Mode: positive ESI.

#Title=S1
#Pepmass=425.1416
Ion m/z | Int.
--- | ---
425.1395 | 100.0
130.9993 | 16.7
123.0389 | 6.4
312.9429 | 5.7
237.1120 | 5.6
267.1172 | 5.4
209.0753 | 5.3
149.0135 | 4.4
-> Composition C18H26NaO10+; not identified further. This scan alone may not settle the call. Eluted at 3.0 min.

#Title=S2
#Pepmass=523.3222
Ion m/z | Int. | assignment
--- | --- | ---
523.3212 | 100.0 | precursor
463.3037 | 70.6 | C25H44NaO6+ (loss of C2H4O2)
464.3058 | 26.8 | 
279.1202 | 24.0 | C13H20NaO5+
365.2664 | 23.1 | 
237.1070 | 19.3 | 
193.0805 | 18.2 | 
267.1176 | 16.9 | 
381.2941 | 16.2 | 
403.2795 | 15.9 | C23H40NaO4+
209.0773 | 15.8 | 
251.1228 | 14.5 | 
295.1133 | 12.3 | C13H20NaO6+
109.0629 | 11.9 | C5H10NaO+
197.0794 | 11.4 | 
295.1546 | 10.6 | 
179.0642 | 10.3 | 
123.0407 | 10.2 | 
181.0457 | 9.5 | C7H10NaO4+
97.1010 | 9.4 | C7H13+
223.0927 | 9.4 | 
205.0803 | 9.3 | 
-> Best ion formula, uncertain: C27H48NaO8+. Eluted at 9.1 min.
Ranked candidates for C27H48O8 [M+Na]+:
2,3-diacetyloxypropyl 12-acetyloxyoctadecanoate, CCCCCCC(CCCCCCCCCCC(=O)OCC(COC(C)=O)OC(C)=O)OC(C)=O 0.43
none of these 0.57

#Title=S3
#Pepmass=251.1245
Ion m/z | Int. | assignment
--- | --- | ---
193.0823 | 100.0 | 
251.1232 | 33.4 | precursor
194.0860 | 12.0 | 
179.0713 | 8.4 | 
191.0676 | 6.3 | C9H12NaO3+ (loss of C3H8O)
-> Best ion formula, uncertain: C12H20NaO4+. Eluted at 12.8 min.

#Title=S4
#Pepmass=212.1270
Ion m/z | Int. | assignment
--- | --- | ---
110.0951 | 100.0 | 
111.0796 | 55.9 | C7H11O+
96.0797 | 51.5 | C6H10N+
112.0744 | 37.0 | 
93.0689 | 27.3 | C7H9+
152.1060 | 22.6 | C9H14NO+ (loss of C2H4O2)
212.1265 | 17.0 | precursor
137.0942 | 15.9 | 
153.0907 | 14.5 | C9H13O2+ (loss of C2H5NO)
91.0525 | 13.8 | 
95.0480 | 11.2 | C6H7O+
95.0736 | 10.1 | 
97.0636 | 9.0 | C6H9O+
135.0788 | 8.4 | 
94.0633 | 8.3 | 
170.1157 | 8.2 | 
138.0910 | 8.0 | C8H12NO+ (loss of C3H6O2)
154.0855 | 7.3 | C8H12NO2+ (loss of C3H6O)
113.0586 | 7.2 | C6H9O2+ (loss of C5H9NO)
107.0836 | 6.6 | 
123.0778 | 6.3 | 
108.0797 | 5.2 | C7H10N+
-> Composition C11H18NO3+; not identified further. Eluted at 13.1 min.

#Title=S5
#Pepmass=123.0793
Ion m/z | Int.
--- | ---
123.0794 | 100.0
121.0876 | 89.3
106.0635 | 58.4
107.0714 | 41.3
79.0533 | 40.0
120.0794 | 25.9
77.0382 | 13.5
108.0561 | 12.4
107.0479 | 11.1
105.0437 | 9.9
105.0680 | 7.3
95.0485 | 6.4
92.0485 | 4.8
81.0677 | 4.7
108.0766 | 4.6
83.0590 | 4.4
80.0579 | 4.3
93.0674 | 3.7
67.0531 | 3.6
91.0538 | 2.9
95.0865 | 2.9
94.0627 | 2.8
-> Precursor loses C2H6O to 77.0382. Small ions: 77.0382 C6H5+. No formula scored well. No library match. Eluted at 13.2 min.

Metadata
Species named by the depositors: Homo sapiens
Instrument: maXis
Extract: ethanol
Method: C18 RP-UHPLC, positive polarity, Bruker maXis Impact
Material: wine.white
Data set: CIAO C18-LC-MS/MS Positive Polarity
